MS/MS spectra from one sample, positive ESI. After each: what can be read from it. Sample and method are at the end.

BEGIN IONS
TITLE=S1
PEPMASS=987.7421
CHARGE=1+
57.069 79 C4H9+
69.070 86 C5H9+
81.069 46 C6H9+
93.069 40 C7H9+
95.086 47 C7H11+
335.214 100 C15H31N2O6+
336.219 40
671.477 83
672.486 44 C33H70NO12+
675.514 62 C36H71N2O9+
676.515 37
689.495 87 C36H69N2O10+
690.491 61
987.741 40 precursor
END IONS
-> Tentatively the lipid Hex2Cer 42:3;O2 (C54H99NO13, [M+NH4]+). RT 211 s.

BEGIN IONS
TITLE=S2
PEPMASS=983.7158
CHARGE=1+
55.053 40 C4H7+
57.068 20 C4H9+
67.054 34 C5H7+
69.070 40 C5H9+
71.085 20 C5H11+
81.070 55 C6H9+
95.084 25
335.217 57 C18H32NaO4+
349.195 100
671.487 36
685.462 73
686.462 53
689.495 20
983.702 27 precursor
END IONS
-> Best ion formula, uncertain: C57H100NaO11+. RT 212 s.

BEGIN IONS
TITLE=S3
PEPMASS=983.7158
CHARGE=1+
55.053 24 C4H7+
67.055 26 C5H7+
69.070 26 C5H9+
81.070 29 C6H9+
83.083 20
93.069 29
95.085 26 C7H11+
121.098 26
335.217 100 C18H32NaO4+
349.194 40
671.484 44
672.483 43
685.467 39
686.463 21
END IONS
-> Likely formula C57H100O11 ([M+Na]+, ion C57H100NaO11+). RT 211 s.

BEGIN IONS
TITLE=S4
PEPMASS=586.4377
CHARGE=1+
57.069 100 C4H9+
58.076 6
91.054 9 C7H7+
117.068 3
147.114 8
156.019 9
170.037 15
174.030 12 C6H9NO3P+
184.050 12
226.102 7
230.090 7
250.062 65 C12H13NO3P+
251.061 11
306.123 23 C16H21NO3P+
END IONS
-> Best ion formula, uncertain: C36H61NO3P+. RT 210 s.

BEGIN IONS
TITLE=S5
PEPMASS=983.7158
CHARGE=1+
55.054 22 C4H7+
57.069 24 C4H9+
67.053 40 C5H7+
69.070 46 C5H9+
81.069 75 C6H9+
83.084 25 C6H11+
97.100 23 C7H13+
109.097 29
335.220 65
349.195 100
671.475 54
672.479 31
685.455 89 C37H65O11+
686.463 65
END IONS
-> Best ion formula, uncertain: C57H100NaO11+. RT 211 s.

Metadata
Source: Antarctic bacteria
Acquired on: Agilent QTOF
Medium: CGA
Project: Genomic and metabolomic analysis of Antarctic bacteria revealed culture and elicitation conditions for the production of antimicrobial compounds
